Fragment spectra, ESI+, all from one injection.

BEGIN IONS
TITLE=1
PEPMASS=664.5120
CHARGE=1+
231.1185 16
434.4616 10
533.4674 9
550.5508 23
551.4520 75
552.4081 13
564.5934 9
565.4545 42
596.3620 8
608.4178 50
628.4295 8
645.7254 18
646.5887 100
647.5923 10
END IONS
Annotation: Tentative composition C39H70NO7+. This scan alone may not settle the call. RT = 648 s

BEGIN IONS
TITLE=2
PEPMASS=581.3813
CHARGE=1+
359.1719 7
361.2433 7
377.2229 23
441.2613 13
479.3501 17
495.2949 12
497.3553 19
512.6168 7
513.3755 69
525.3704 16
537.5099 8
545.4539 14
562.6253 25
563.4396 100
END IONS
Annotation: Tentative composition C36H53O6+. This scan alone may not settle the call. Some main peaks are unassigned, so the spectrum may be mixed. RT = 650 s

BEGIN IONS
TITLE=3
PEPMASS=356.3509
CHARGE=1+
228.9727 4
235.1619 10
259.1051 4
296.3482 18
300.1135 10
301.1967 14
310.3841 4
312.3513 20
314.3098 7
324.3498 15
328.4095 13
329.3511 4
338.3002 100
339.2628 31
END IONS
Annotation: Tentative composition C22H46NO2+. RT = 650 s

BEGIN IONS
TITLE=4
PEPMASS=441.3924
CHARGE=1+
95.0849 9 C7H11+
97.1006 12 C7H13+
109.1007 8 C8H13+
111.1163 8 C8H15+
121.1008 6 C9H13+
125.0957 6 C8H13O+
135.1165 10 C10H15+
139.1113 8 C9H15O+
149.1320 8 C11H17+
153.1268 7 C10H17O+
331.3349 8 C24H43+
349.3455 16 C24H45O+ loss of C3H8O3
423.3822 13 C27H51O3+ loss of H2O
441.3924 100 precursor
END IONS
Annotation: A weak lead: MG 24:1, C27H52O4, [M+H]+. Confidence 0.67. RT = 651 s

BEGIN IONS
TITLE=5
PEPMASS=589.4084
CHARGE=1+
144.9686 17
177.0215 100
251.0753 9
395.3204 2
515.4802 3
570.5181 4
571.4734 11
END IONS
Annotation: Tentative composition C30H62KO8+. This ion alone may not settle the call. Some main peaks are unassigned, so the spectrum may be mixed. RT = 652 s

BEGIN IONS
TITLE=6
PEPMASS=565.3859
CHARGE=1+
171.1375 99 C10H19O2+
172.1408 35
227.2000 100 C14H27O2+
228.2033 53
289.1422 13 C17H21O4+
291.1581 13 C17H23O4+
307.1530 47 C17H23O5+
357.2047 27 C22H29O4+
373.1991 11 C22H29O5+
411.2519 12 C26H35O4+
423.2512 10 C27H35O4+
429.2614 13 C26H37O5+
441.2624 12 C27H37O5+
497.3246 14 C31H45O5+ loss of C5H8
END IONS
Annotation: Tentative composition C36H53O5+. Confidence 0.74. RT = 652 s

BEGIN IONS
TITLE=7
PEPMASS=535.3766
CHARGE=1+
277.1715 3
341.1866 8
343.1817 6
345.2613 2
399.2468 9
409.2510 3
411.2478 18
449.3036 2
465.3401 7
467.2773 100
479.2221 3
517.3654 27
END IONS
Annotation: Tentative composition C35H51O4+. This scan alone may not settle the call. Some main peaks are unassigned, so the spectrum may be mixed. RT = 653 s

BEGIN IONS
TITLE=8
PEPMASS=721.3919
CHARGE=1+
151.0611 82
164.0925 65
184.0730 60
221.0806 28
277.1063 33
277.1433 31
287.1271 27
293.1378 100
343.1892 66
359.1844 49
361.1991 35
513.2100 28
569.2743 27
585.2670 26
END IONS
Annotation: Small ions: 164.0925 C7H10N5+. RT = 654 s

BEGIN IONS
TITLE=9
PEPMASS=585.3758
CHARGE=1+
219.1011 17 C13H15O3+
221.1535 15 C14H21O2+
241.0852 10 C15H13O3+
259.0957 20 C15H15O4+
275.1273 11 C16H19O4+
277.1423 25 C16H21O4+
293.1376 20 C16H21O5+
297.1478 11 C19H21O3+
299.1270 40 C18H19O4+
315.1584 36 C19H23O4+
317.1375 100 C18H21O5+
355.1895 11 C22H27O4+
373.1996 17 C22H29O5+
393.1888 12 C21H29O7+
END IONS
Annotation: Tentative composition C35H53O7+. Confidence 0.78. RT = 656 s

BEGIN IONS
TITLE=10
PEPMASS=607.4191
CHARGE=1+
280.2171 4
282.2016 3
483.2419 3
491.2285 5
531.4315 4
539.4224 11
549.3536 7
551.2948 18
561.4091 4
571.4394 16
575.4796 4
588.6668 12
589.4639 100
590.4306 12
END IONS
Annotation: Tentative composition C35H59O8+. This scan alone may not settle the call. Some main peaks are unassigned, so the spectrum may be mixed. RT = 656 s

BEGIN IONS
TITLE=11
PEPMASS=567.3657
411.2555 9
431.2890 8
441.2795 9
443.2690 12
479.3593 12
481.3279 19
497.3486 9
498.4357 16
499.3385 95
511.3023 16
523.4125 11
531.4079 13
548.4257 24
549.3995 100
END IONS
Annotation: Tentative composition C35H51O6+. This scan alone may not settle the call. Some main peaks are unassigned, so the spectrum may be mixed. RT = 658 s

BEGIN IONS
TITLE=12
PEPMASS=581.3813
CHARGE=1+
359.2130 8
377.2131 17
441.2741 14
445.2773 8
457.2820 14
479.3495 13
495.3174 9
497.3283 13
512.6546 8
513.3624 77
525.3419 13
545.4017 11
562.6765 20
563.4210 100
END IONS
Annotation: Tentative composition C36H53O6+. This scan alone may not settle the call. Some main peaks are unassigned, so the spectrum may be mixed. RT = 660 s

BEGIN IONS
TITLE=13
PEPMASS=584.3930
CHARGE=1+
93.0692 22 C7H9+
95.0846 10 C7H11+
107.0849 29 C8H11+
109.1004 13 C8H13+
133.1007 15 C10H13+
135.1163 100 C10H15+
203.0709 12
221.0793 11 C12H13O4+
243.1726 12 C17H23O+
259.1313 13 C16H19O3+
325.1786 17 C21H25O3+
362.2031 17
365.2471 12 C25H33O2+
393.2419 12 C26H33O3+
END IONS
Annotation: Tentative composition C35H54NO6+. This ion alone may not settle the call. Confidence 0.54. RT = 662 s

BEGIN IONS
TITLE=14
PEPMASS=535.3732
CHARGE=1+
221.0803 9 C12H13O4+
275.1270 5 C16H19O4+
277.1425 14 C16H21O4+
285.1476 10 C18H21O3+
340.3567 4
341.2099 15 C22H29O3+
342.1772 7
343.1894 100 C21H27O4+
382.3777 5
393.2410 5 C26H33O3+
397.2358 5 C25H33O4+
411.2515 23 C26H35O4+
467.3113 6
535.3719 4 precursor
END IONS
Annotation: Tentative composition C35H51O4+. Confidence 0.76. RT = 666 s

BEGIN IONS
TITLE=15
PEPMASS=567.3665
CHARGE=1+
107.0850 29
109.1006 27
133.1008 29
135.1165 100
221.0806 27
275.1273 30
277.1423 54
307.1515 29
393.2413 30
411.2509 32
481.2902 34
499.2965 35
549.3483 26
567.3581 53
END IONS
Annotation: Small ions: 135.1165 C10H15+, 133.1008 C10H13+, 109.1006 C8H13+, 107.0850 C8H11+. RT = 667 s

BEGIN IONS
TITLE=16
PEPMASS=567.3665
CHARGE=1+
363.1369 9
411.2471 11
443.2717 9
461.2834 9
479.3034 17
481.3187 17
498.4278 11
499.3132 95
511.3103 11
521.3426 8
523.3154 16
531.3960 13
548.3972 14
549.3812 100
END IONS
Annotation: Tentative composition C35H51O6+. This scan alone may not settle the call. Some main peaks are unassigned, so the spectrum may be mixed. RT = 668 s

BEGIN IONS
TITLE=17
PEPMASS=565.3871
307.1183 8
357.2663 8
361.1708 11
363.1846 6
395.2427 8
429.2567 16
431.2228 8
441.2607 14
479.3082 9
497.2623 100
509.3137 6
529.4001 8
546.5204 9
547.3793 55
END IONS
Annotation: Tentative composition C36H53O5+. This scan alone may not settle the call. Some main peaks are unassigned, so the spectrum may be mixed. RT = 668 s

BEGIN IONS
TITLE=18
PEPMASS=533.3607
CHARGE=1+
221.0803 10 C12H13O4+
255.0197 6
275.1275 5 C16H19O4+
277.1425 34 C16H21O4+
283.1320 5 C18H19O3+
339.1942 22 C22H27O3+
341.1736 100 C21H25O4+
391.2250 7 C26H31O3+
397.2361 20 C25H33O4+
409.2361 23 C26H33O4+
447.2887 6 C30H39O3+ loss of C5H10O
465.2987 38 C30H41O4+ loss of C5H8
515.3516 5 C35H47O3+ loss of H2O
533.3603 10 precursor
END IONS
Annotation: Tentative composition C35H49O4+. Confidence 0.87. RT = 669 s

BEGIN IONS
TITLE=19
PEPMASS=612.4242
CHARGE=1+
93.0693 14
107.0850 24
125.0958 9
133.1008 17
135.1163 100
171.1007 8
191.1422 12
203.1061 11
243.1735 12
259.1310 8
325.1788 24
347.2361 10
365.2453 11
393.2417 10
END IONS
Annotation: Tentative formulas, best first: C37H58NO6+ (score 0.80, explains 96%). Assuming C37H58NO6+: assigned ions: 393.2417 C26H33O3+, 365.2453 C25H33O2+, 347.2361 C25H31O+, 325.1788 C21H25O3+, 259.1310 C16H19O3+, 243.1735 C17H23O+, 203.1061 C13H15O2+, 191.1422 C13H19O+, 171.1007 C9H15O3+, 135.1163 C10H15+, 133.1008 C10H13+, 125.0958 C8H13O+, 107.0850 C8H11+, 93.0693 C7H9+. RT = 670 s

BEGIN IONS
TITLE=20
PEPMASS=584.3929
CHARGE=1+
93.0693 10 C7H9+
107.0850 14 C8H11+
133.1009 8 C10H13+
135.1164 100 C10H15+
149.0595 7 C9H9O2+
191.1426 7 C13H19O+
203.0696 10 C12H11O3+
203.1057 7 C13H15O2+
243.1732 7 C17H23O+
259.1320 10 C16H19O3+
325.1786 13 C21H25O3+
347.2355 6 C25H31O+
365.2465 8 C25H33O2+
393.2420 7 C26H33O3+
END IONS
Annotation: Tentative composition C35H54NO6+. This ion alone may not settle the call. Confidence 0.66. RT = 671 s

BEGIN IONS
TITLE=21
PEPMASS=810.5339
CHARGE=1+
107.0850 6 C8H11+
125.0956 19 C8H13O+
135.1163 3
143.0699 10 C7H11O3+
153.1269 2
163.1113 3
181.1217 100 C11H17O2+
199.1322 97 C11H19O3+
379.2470 3
397.2573 8 C22H37O6+
810.5342 9 precursor
END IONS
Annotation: [M+NH4]+ of C44H72O12; a weak lead is CCC1CC2CCC(O2)C(C)C(=O)OC(C(C)C)CC2CCC(O2)C(C)C(=O)OC(CC)CC2CCC(O2)C(C)C(=O)OC(C)CC2CCC(O2)C(C)C(=O)O1 or something close to it. Confidence 0.53. RT = 671 s.
Chance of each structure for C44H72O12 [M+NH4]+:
- Tetranactin, CCC1CC2CCC(O2)C(C)C(=O)OC(CC)CC2CCC(O2)C(C)C(=O)OC(CC)CC2CCC(O2)C(C)C(=O)OC(CC)CC2CCC(O2)C(C)C(=O)O1 (0.30)
- CCC1CC2CCC(O2)C(C)C(=O)OC(C(C)C)CC2CCC(O2)C(C)C(=O)OC(CC)CC2CCC(O2)C(C)C(=O)OC(C)CC2CCC(O2)C(C)C(=O)O1 (0.15)
- CCC1CC2CCC(O2)C(C)C(=O)OC(C)CC2CCC(O2)C(C)C(=O)OC(C(C)C)CC2CCC(O2)C(C)C(=O)OC(CC)CC2CCC(O2)C(C)C(=O)O1 (0.10)
- something else (0.45)

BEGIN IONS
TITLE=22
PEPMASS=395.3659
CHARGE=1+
95.0849 4 C7H11+
97.1005 2 C7H13+
109.1007 4 C8H13+
123.1164 3 C9H15+
133.1007 6 C10H13+
145.1007 11 C11H13+
147.1164 9 C11H15+
159.1163 11 C12H15+
161.1320 4 C12H17+
173.1319 4 C13H17+
241.1947 3 C18H25+
247.2411 2 C18H31+
255.2099 3 C19H27+
395.3652 100 precursor
END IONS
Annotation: Tentative composition C29H47+. Confidence 0.88. RT = 673 s.
Chance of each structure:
- Ikshusterol, CCC(CCC(C)C1CCC2C3C(O)C=C4CC(O)CCC4(C)C3CCC12C)C(C)C as [M+H-2H2O]+ (0.19)
- Stigmast-4-ene-3,6-diol, CCC(CCC(C)C1CCC2C3CC(O)C4=CC(O)CCC4(C)C3CCC12C)C(C)C as [M+H-2H2O]+ (0.04)
- CCC(CCC(C)C1CCC2C3C=CC4=CC=CCC4(C)C3CCC12C)C(C)C as [M+H]+ (0.04)
- something else (0.73)

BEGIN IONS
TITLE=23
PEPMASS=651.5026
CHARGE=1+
185.1642 7 C10H21N2O+
186.1479 3
199.1798 18 C11H23N2O+
213.1586 3
227.1748 9 C12H23N2O2+
231.1696 18 C11H23N2O3+
307.1535 4
308.2568 5 C19H34NO2+
326.2683 4
393.3459 76 C24H45N2O2+
421.3410 100 C25H45N2O3+
439.3519 6 C25H47N2O4+
506.4277 2
651.5021 9 precursor
END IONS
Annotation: Tentative composition C36H67N4O6+. Confidence 0.64. RT = 673 s

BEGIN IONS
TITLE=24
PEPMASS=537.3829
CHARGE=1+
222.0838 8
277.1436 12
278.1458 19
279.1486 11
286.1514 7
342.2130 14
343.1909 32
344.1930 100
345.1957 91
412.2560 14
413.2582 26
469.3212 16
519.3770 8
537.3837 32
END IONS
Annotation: Tentative composition C35H51O4+. The selected precursor is its M+2 isotope peak. RT = 676 s

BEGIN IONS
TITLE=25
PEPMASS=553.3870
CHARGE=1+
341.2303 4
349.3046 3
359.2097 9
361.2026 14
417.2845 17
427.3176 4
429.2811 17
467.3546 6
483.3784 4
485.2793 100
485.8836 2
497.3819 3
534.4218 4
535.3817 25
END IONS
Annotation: The ion is C35H53O5+. This scan alone may not settle the call. Some main peaks are unassigned, so the spectrum may be mixed. RT = 677 s

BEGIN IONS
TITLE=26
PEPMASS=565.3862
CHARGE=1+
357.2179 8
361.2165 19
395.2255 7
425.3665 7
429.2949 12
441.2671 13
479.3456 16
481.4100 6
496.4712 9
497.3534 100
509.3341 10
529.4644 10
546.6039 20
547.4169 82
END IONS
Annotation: Tentative composition C36H53O5+. This scan alone may not settle the call. Some main peaks are unassigned, so the spectrum may be mixed. RT = 679 s

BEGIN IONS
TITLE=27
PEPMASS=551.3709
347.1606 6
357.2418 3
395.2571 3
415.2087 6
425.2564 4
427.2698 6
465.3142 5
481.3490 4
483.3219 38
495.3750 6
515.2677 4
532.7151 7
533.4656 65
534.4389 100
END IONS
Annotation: The ion is C35H51O5+. This scan alone may not settle the call. Some main peaks are unassigned, so the spectrum may be mixed. RT = 680 s

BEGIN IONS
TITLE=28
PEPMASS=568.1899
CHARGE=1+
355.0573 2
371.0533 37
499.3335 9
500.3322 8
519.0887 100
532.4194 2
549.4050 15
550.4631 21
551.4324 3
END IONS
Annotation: Reads as siloxane background ion. This scan alone may not settle the call. Confidence 0.93. RT = 681 s

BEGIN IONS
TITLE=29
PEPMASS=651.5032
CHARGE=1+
132.1015 4
185.1643 15 C10H21N2O+
199.1798 6 C11H23N2O+
213.1591 7 C11H21N2O2+
227.1748 3
231.1698 19 C11H23N2O3+
308.2579 3
326.2678 3
393.3463 69 C24H45N2O2+
421.3414 100 C25H45N2O3+
438.3671 3
439.3513 7 C25H47N2O4+
651.5076 3 precursor
END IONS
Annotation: Tentative composition C36H67N4O6+. Confidence 0.64. RT = 682 s

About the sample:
Source given for the study: soil microbial community
Acquired on: LTQ Orbitrap Velos Pro
Run details: time: 90 min after wet-up; treatment: rewetting with water to 19% gravimetric water; method: LC-MS/MS positive mode, reversed-phase lipidomics; material: arid grassland soil
Title: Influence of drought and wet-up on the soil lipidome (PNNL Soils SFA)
Tags: soil lipidomics, drought, wet-up
